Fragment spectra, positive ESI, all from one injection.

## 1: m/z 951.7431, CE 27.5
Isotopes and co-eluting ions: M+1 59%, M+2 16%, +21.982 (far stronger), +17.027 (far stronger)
337.2755; 51 C21H37O3+
269.2283; 46 C20H29+
203.1804; 39 C15H23+
147.1177; 51 C11H15+
133.1022; 53 C10H13+
131.0865; 37 C10H11+
121.1021; 46 C9H13+
119.0861; 42 C9H11+
95.0862; 88 C7H11+
93.0704; 42 C7H9+
91.9499; 100
91.0548; 48 C7H7+
81.0704; 75 C6H9+
67.0548; 60 C5H7+
Which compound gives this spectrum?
Best ion formula, uncertain: C63H99O6+. This ion alone may not settle the call. (p = 0.86). RT 19.2 min.

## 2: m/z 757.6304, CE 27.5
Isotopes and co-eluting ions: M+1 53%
757.6359; 100 C46H86NaO6+ (precursor)
557.4504; 14
535.4760; 15
529.4241; 15 C32H58NaO4+
507.4409; 10
489.3946; 14
467.4048; 7 C27H56NaO4+
170.0018; 6
139.9565; 6
95.0858; 9 C7H11+
91.9540; 21
71.0857; 6 C5H11+
57.0705; 7 C4H9+
What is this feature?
The ion is C46H86NaO6+. (p = 0.98). RT 19.2 min.

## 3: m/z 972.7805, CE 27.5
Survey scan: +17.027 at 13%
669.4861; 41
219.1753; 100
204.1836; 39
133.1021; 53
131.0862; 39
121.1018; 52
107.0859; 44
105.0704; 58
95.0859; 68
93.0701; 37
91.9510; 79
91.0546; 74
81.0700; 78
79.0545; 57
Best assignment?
Small ions: 133.1021 C10H13+, 131.0862 C10H11+, 121.1018 C9H13+, 107.0859 C8H11+, 105.0704 C8H9+, 95.0859 C7H11+, 93.0701 C7H9+, 91.0546 C7H7+, 81.0700 C6H9+, 79.0545 C6H7+. No formula scored well. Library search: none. RT 19.2 min.

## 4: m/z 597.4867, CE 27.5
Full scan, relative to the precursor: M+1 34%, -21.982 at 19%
597.4869; 26 C39H65O4+ (precursor)
337.2747; 21 C21H37O3+
133.1019; 22 C10H13+
121.1017; 31 C9H13+
109.1015; 38 C8H13+
107.0861; 44 C8H11+
95.0859; 61 C7H11+
93.0703; 77 C7H9+
91.9524; 100
91.0545; 23 C7H7+
81.0703; 84 C6H9+
79.0546; 32 C6H7+
69.0703; 19 C5H9+
67.0546; 65 C5H7+
What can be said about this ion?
The ion is C39H65O4+. A better scan would help confirm this. (p = 0.96). RT 19.2 min.

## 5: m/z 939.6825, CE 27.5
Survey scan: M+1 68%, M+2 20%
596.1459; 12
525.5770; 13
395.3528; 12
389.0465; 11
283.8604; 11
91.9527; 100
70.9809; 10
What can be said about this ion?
Best ion formula, uncertain: C59H96KO6+. This ion alone may not settle the call. Much of the strong signal is not assigned to this ion. RT 19.2 min.

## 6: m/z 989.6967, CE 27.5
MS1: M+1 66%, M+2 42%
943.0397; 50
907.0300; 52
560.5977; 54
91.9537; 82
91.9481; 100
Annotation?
The ion is C63H98KO6+. This ion alone may not settle the call. Much of the strong signal is not assigned to this ion. RT 19.2 min.

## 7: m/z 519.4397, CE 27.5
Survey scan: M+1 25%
519.4433; 57 C33H59O4+ (precursor)
415.7460; 19
183.1750; 47 C12H23O+
123.1174; 37 C9H15+
109.1018; 63 C8H13+
95.0859; 100 C7H11+
91.9511; 85
85.1017; 29 C6H13+
83.0859; 32 C6H11+
81.0702; 66 C6H9+
71.0858; 44 C5H11+
69.0702; 23 C5H9+
67.0544; 33 C5H7+
57.0704; 36 C4H9+
Identity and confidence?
Best ion formula, uncertain: C33H59O4+. RT 19.1 min.

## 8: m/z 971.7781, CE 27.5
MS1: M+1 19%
203.1798; 37 C15H23+
145.1021; 33 C11H13+
133.1019; 45 C10H13+
131.0861; 39 C10H11+
121.1019; 42 C9H13+
119.0861; 73 C9H11+
109.1016; 40 C8H13+
107.0860; 33 C8H11+
105.0703; 47 C8H9+
95.0859; 91 C7H11+
93.0702; 73 C7H9+
91.0546; 68 C7H7+
81.0703; 100 C6H9+
79.0546; 49 C6H7+
Annotation?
Best ion formula, uncertain: C62H103N2O6+. This ion alone may not settle the call. (p = 0.59). RT 19.2 min.

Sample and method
Instrument: Thermo Q Exactive Orbitrap
Sample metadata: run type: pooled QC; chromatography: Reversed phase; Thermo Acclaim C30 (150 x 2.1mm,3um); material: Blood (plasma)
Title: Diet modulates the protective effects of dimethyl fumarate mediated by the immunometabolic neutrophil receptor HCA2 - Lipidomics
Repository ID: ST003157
